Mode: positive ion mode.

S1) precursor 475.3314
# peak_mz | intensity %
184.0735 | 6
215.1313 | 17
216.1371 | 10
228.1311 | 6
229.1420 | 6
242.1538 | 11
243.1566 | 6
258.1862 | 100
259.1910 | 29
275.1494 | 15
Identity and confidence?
Ion formula probably C31H43N2O2+. A better scan would help confirm this. tR 6.7 min.
Assigned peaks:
  258.1862: C17H24NO+
  242.1538: C16H20NO+
  215.1313: C14H17NO+•

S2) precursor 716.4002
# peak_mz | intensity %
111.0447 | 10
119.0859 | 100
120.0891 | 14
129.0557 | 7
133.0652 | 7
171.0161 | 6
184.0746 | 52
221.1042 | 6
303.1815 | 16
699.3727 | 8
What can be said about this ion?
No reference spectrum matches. Formula candidates: C36H60N3NaO8P+ (93% of fragment height). Low-mass fragments fit 119.0859 C9H11+, 111.0447 C6H7O2+. tR 6.8 min.

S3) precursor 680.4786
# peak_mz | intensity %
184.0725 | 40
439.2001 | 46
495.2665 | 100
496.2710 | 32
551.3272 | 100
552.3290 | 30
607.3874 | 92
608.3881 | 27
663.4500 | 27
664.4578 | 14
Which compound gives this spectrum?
Ion formula probably C42H67NO4P+. A better scan would help confirm this. tR 6.8 min.

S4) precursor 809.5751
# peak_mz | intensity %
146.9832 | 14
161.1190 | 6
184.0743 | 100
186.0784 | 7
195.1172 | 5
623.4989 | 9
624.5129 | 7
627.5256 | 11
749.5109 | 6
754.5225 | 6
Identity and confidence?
Ion formula probably C45H82N2O8P+. A better scan would help confirm this. tR 6.9 min.
Assigned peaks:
  749.5109: C43H74O8P+ (C2H8N2 lost)
  195.1172: C15H15+
  184.0743: C5H15NO4P+

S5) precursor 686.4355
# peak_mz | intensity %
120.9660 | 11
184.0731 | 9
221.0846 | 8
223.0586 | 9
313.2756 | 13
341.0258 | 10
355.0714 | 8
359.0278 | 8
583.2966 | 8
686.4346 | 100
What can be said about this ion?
Tentatively the lipid PS O-28:1 (C34H66NO9P, [M+Na]+). tR 7.0 min.

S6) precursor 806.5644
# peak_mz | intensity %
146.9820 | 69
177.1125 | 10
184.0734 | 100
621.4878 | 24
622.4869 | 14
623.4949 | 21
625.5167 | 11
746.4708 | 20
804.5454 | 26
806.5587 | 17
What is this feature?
C46H81NO8P+; most likely C46H80NO8P as [M+H]+. No structure assigned. Class: Glycerophospholipids. A better scan would help confirm this. tR 7.0 min.
Assigned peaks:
  625.5167: C34H74O7P+ (C12H7NO lost)
  184.0734: C5H15NO4P+

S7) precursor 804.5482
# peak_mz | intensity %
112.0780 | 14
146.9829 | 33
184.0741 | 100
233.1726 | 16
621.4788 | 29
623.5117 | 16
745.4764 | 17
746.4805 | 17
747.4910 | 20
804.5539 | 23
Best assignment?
Ion formula C44H80NNaO8P+; adduct and structure open. A better scan would help confirm this. tR 7.2 min.
Assigned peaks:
  804.5539: precursor
  745.4764: C41H71NaO8P+ (C3H9N lost)
  146.9829: C2H5NaO4P+

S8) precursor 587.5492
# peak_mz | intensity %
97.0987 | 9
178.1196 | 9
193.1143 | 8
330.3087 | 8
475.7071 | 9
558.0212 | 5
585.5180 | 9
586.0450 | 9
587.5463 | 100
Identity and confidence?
Ion formula probably C36H72N2NaO2+. This ion alone may not settle the call. tR 7.3 min.

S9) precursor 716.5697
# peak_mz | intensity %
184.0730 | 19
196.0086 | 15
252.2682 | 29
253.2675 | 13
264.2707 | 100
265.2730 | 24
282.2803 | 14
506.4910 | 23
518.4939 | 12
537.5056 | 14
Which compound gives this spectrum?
Ion formula C40H78NO9+; adduct and structure open. A better scan would help confirm this. tR 7.4 min.

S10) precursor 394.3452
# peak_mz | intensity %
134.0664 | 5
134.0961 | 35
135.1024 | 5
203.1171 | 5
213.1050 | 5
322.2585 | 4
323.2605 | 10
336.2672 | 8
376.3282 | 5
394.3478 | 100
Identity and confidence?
Likely DODPA, CC(C)(C)CC(C)(C)c1ccc(Nc2ccc(C(C)(C)CC(C)(C)C)cc2)cc1 (C28H43N, [M+H]+). Class: Benzene and substituted derivatives. tR 7.4 min.
Chance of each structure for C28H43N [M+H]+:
  0.74 DODPA, CC(C)(C)CC(C)(C)c1ccc(Nc2ccc(C(C)(C)CC(C)(C)C)cc2)cc1
  0.04 CCC(C)CC(C)(C)c1ccc(Nc2ccc(C(C)(C)CC(C)(C)C)cc2)cc1
  0.22 none of these
Assigned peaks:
  394.3478: precursor
  323.2605: C23H33N+•
  134.0961: C9H12N+

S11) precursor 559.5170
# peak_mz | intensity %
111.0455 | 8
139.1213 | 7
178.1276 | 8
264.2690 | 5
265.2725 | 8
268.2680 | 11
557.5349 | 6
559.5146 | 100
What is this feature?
Ion formula C34H68N2NaO2+; adduct and structure open. This ion alone may not settle the call. tR 7.4 min.

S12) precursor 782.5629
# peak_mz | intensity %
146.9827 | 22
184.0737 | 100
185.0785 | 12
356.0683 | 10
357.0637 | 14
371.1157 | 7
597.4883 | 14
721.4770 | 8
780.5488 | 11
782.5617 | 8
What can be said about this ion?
Ion formula probably C42H82NNaO8P+. A better scan would help confirm this. tR 7.5 min.
Assigned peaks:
  782.5617: precursor
  146.9827: C2H5NaO4P+

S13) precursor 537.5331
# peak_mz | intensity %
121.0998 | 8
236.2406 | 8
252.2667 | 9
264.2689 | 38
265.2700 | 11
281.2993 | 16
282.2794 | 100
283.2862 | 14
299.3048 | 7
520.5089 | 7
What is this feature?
Ion formula probably C34H69N2O2+. tR 7.5 min.
Chance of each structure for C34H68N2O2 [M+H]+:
  0.33 N-[2-(hexadecanoylamino)ethyl]hexadecanamide, CCCCCCCCCCCCCCCC(=O)NCCNC(=O)CCCCCCCCCCCCCCC
  0.04 N-(2-aminoethyl)-N-hexadecanoylhexadecanamide, CCCCCCCCCCCCCCCC(=O)N(CCN)C(=O)CCCCCCCCCCCCCCC
  0.63 none of these
Assigned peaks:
  520.5089: C34H66NO2+ (NH3 lost)
  299.3048: C18H39N2O+
  282.2794: C18H36NO+
  264.2689: C18H34N+

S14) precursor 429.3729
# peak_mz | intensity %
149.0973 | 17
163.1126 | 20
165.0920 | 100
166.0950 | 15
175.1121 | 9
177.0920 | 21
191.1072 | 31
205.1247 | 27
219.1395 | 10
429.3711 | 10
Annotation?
C29H49O2+; most likely C29H48O2 as [M+H]+. No structure assigned. Class: Prenol lipids. tR 7.6 min.
Chance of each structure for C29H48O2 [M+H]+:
  0.30 C=C(C)CCCC(C)CCCC(C)CCCC1(C)CCc2c(C)c(O)c(C)c(C)c2O1
  0.03 C=C(C)C(CCC(C)CCCC(C)C)CCC1(C)CCc2c(C)c(O)c(C)c(C)c2O1
  0.67 none of these
Assigned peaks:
  429.3711: precursor
  191.1072: C12H15O2+
  177.0920: C11H13O2+
  175.1121: C12H15O+
  165.0920: C10H13O2+
  163.1126: C11H15O+

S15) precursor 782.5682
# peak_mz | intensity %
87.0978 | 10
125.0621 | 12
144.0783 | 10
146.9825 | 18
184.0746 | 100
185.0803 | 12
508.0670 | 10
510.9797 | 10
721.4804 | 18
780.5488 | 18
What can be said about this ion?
Ion formula probably C44H81NO8P+. tR 7.8 min.

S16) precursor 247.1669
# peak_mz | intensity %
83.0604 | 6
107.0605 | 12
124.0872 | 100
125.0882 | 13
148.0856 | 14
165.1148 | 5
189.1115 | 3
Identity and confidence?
The ion at 124.0872 would be the monomer if this is a proton-bound dimer. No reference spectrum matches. No formula scored well. Low-mass fragments fit 124.0872 C6H10N3+, 83.0604 C4H7N2+. tR 8.0 min.

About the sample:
Sample origin: Mus musculus
Acquired on: impact
Sample: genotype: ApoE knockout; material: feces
Title: ApoE-Knockout Mice Hypoxia Antibiotics
Repository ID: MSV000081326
